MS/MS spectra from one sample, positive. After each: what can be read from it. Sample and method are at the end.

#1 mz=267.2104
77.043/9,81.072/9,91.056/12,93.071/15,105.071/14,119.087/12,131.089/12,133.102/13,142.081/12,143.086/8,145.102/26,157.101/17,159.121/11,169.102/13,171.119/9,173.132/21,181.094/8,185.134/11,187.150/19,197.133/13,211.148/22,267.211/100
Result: Best ion formula, uncertain: C20H27+. Elutes at 9.2 min.
Annotated peaks: m/z 93.071 C7H9+; m/z 105.071 C8H9+; m/z 119.087 C9H11+; m/z 133.102 C10H13+; m/z 143.086 C11H11+; m/z 145.102 C11H13+; m/z 157.101 C12H13+; m/z 169.102 C13H13+; m/z 173.132 C13H17+; m/z 185.134 C14H17+; m/z 187.150 C14H19+; m/z 197.133 C15H17+; m/z 211.148 C16H19+; m/z 267.211 C20H27+ precursor

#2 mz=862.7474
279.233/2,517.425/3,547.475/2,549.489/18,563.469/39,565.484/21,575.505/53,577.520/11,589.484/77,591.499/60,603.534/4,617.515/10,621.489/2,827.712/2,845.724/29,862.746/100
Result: C53H100NO7+; most likely C53H96O7 as [M+NH4]+. No structure assigned. Likely class: Glycerolipids. Elutes at 9.2 min.
Annotated peaks: m/z 517.425 C33H57O4+; m/z 549.489 C35H65O4+; m/z 563.469 C35H63O5+; m/z 565.484 C35H65O5+; m/z 575.505 C37H67O4+; m/z 577.520 C37H69O4+; m/z 589.484 C37H65O5+; m/z 591.499 C37H67O5+; m/z 603.534 C39H71O4+; m/z 617.515 C39H69O5+; m/z 845.724 C53H97O7+; m/z 862.746 C53H100NO7+ precursor

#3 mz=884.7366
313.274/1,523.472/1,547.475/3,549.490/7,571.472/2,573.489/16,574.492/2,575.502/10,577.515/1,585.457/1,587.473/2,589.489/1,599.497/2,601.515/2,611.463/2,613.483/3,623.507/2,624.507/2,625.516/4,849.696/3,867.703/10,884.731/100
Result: Best ion formula, uncertain: C55H98NO7+. Elutes at 9.2 min.
Annotated peaks: m/z 313.274 C19H37O3+; m/z 523.472 C33H63O4+; m/z 547.475 C35H63O4+; m/z 549.490 C35H65O4+; m/z 571.472 C37H63O4+; m/z 573.489 C37H65O4+; m/z 575.502 C37H67O4+; m/z 613.483 C39H65O5+; m/z 623.507 C41H67O4+; m/z 625.516 C41H69O4+; m/z 849.696 C55H93O6+; m/z 884.731 C55H98NO7+ precursor

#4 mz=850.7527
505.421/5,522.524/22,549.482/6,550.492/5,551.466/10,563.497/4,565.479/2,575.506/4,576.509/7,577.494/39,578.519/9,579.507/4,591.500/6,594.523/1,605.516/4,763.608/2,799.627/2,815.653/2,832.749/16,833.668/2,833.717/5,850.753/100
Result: Best ion formula, uncertain: C52H100NO7+. Elutes at 9.3 min.
Annotated peaks: m/z 522.524 C34H68NO2+; m/z 551.466 C34H63O5+; m/z 575.506 C37H67O4+; m/z 576.509 C37H68O4+•; m/z 578.519 C36H68NO4+; m/z 591.500 C37H67O5+; m/z 605.516 C38H69O5+; m/z 850.753 C52H100NO7+ precursor

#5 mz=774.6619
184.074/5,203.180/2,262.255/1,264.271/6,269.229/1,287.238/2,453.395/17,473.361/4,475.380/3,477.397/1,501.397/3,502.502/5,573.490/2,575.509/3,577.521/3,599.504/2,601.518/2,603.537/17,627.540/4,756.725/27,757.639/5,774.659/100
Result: Composition C48H88NO6+; not identified further. Likely class: Glycerolipids. Elutes at 9.3 min.
Annotated peaks: m/z 184.074 C9H12O4+•; m/z 203.180 C15H23+; m/z 262.255 C18H32N+; m/z 264.271 C18H34N+; m/z 287.238 C20H31O+; m/z 453.395 C28H53O4+; m/z 473.361 C30H49O4+; m/z 475.380 C30H51O4+; m/z 477.397 C30H53O4+; m/z 501.397 C32H53O4+; m/z 502.502 C34H64NO+; m/z 573.490 C37H65O4+; m/z 577.521 C37H69O4+; m/z 599.504 C39H67O4+; m/z 601.518 C39H69O4+; m/z 603.537 C39H71O4+; m/z 627.540 C41H71O4+; m/z 757.639 C48H85O6+; m/z 774.659 C48H88NO6+ precursor

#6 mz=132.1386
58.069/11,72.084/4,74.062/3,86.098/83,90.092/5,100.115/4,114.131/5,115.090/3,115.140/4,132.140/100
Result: Best ion formula, uncertain: C7H18NO+. This spectrum alone may not be enough to confirm it. Elutes at 9.4 min.

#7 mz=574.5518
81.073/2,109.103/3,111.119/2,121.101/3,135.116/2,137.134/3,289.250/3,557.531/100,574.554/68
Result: Ranked ion formulas (unconfirmed): C38H72NO2+, score 0.28. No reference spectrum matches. Elutes at 9.4 min.

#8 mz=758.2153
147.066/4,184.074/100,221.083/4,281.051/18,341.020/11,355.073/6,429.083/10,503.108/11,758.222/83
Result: Likely siloxane background ion. Elutes at 9.4 min.

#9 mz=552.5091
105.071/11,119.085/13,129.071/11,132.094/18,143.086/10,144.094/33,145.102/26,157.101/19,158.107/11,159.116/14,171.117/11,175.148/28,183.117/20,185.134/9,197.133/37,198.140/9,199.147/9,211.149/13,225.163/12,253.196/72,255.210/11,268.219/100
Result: Small ions: 171.117 C13H15+, 145.102 C11H13+, 143.086 C11H11+, 129.071 C10H9+, 119.085 C9H11+, 105.071 C8H9+. Formula: undetermined. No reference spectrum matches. Elutes at 9.5 min.

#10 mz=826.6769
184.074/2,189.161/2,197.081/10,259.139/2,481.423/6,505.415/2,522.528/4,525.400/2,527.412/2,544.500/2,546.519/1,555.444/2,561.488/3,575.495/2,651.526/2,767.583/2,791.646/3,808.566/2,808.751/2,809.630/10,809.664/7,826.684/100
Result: Mass differences fit H2O + NH3 to 791.646. Formula: undetermined. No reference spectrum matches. Elutes at 9.6 min.

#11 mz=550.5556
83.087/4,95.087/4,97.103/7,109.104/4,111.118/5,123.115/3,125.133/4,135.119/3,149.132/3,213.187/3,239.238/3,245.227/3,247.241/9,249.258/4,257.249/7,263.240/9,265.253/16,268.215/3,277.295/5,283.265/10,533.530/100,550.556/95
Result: C36H72NO2+; most likely C36H68O2 as [M+NH4]+. No structure assigned. Elutes at 9.7 min.
Annotated peaks: m/z 247.241 C18H31+; m/z 249.258 C18H33+; m/z 257.249 C16H33O2+; m/z 265.253 C18H33O+; m/z 283.265 C18H35O2+; m/z 533.530 C36H69O2+; m/z 550.556 C36H72NO2+ precursor

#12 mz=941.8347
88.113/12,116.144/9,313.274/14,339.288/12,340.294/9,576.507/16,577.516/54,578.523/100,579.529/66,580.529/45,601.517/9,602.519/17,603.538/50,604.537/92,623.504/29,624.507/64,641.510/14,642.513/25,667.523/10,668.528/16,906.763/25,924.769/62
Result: Best ion formula, uncertain: C60H110NO6+. What was isolated is the M+1 isotope of that ion. Elutes at 9.8 min.

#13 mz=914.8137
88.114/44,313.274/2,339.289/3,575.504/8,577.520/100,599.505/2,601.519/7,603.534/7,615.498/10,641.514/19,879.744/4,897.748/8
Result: Best ion formula, uncertain: C58H108NO6+. Likely class: Glycerolipids. Elutes at 9.9 min.
Annotated peaks: m/z 575.504 C37H67O4+; m/z 577.520 C37H69O4+; m/z 601.519 C39H69O4+; m/z 603.534 C39H71O4+; m/z 615.498 C39H67O5+

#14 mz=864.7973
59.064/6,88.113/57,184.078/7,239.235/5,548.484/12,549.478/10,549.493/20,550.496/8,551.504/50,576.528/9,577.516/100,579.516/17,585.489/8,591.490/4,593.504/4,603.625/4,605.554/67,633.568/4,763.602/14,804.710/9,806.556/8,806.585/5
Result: Composition C54H106NO6+; not identified further. Likely class: Glycerolipids. A better scan would help confirm this. Elutes at 10.1 min.
Annotated peaks: m/z 548.484 C35H64O4+•; m/z 549.478 C34H63NO4+•; m/z 549.493 C35H65O4+; m/z 551.504 C35H67O4+; m/z 605.554 C39H73O4+

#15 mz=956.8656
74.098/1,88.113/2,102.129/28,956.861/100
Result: Best ion formula, uncertain: C61H114NO6+. Elutes at 10.2 min.

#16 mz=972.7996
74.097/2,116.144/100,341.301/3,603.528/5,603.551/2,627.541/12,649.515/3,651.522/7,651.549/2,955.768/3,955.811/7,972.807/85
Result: Best ion formula, uncertain: C61H107NNaO6+. Another ion of the same compound would help confirm this. Elutes at 10.3 min.
Annotated peaks: m/z 116.144 C7H18N+; m/z 972.807 C61H107NNaO6+ precursor

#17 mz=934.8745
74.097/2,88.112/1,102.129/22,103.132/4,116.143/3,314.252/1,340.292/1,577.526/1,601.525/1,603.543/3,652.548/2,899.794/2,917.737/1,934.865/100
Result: Small ions: 116.143 C7H18N+, 74.097 C4H12N+. Formula: undetermined. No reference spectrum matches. Elutes at 10.3 min.

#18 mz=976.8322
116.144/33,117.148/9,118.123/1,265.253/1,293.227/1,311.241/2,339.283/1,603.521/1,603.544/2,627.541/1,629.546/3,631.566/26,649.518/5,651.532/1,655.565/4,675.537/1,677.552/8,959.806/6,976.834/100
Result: Best ion formula, uncertain: C63H110NO6+. Elutes at 10.5 min.
Annotated peaks: m/z 631.566 C41H75O4+; m/z 649.518 C43H69O4+; m/z 655.565 C43H75O4+; m/z 677.552 C45H73O4+; m/z 959.806 C63H107O6+; m/z 976.834 C63H110NO6+ precursor

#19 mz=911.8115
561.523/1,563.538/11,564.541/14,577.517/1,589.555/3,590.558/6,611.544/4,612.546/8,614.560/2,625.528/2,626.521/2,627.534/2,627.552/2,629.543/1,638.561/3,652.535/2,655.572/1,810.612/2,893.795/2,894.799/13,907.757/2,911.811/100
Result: Best ion formula, uncertain: C59H107O6+. Another ion of the same compound would help confirm this. Elutes at 10.7 min.

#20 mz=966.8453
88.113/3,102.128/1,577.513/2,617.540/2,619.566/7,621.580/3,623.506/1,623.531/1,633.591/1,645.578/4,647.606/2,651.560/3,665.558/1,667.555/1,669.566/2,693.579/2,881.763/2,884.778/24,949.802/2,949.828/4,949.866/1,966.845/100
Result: Best ion formula, uncertain: C62H112NO6+. Likely class: Glycerolipids. Elutes at 10.7 min.
Annotated peaks: m/z 619.566 C40H75O4+; m/z 621.580 C40H77O4+; m/z 623.506 C41H67O4+; m/z 693.579 C46H77O4+; m/z 881.763 C57H101O6+; m/z 884.778 C56H102NO6+; m/z 949.828 C62H109O6+; m/z 966.845 C62H112NO6+ precursor

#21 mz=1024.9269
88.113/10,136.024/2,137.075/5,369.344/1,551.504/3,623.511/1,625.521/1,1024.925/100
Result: Best ion formula, uncertain: C66H122NO6+. Elutes at 10.8 min.
Annotated peaks: m/z 623.511 C37H69NO6+•; m/z 625.521 C41H69O4+; m/z 1024.925 C66H122NO6+ precursor

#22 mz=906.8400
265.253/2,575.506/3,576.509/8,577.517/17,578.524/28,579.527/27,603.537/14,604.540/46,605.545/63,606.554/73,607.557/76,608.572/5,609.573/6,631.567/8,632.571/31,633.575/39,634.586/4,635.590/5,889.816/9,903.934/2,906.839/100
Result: Composition C57H110NO6+; not identified further. Likely class: Glycerolipids. What was isolated is the M+2 isotope of that ion. Elutes at 10.8 min.

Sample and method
Organism: Mus musculus
Genotype: control (shLacz adenovirus)
Treatment: 5% ethanol diet, 10 days
Material: liver tissue (pooled)
Method: positive mode
Title: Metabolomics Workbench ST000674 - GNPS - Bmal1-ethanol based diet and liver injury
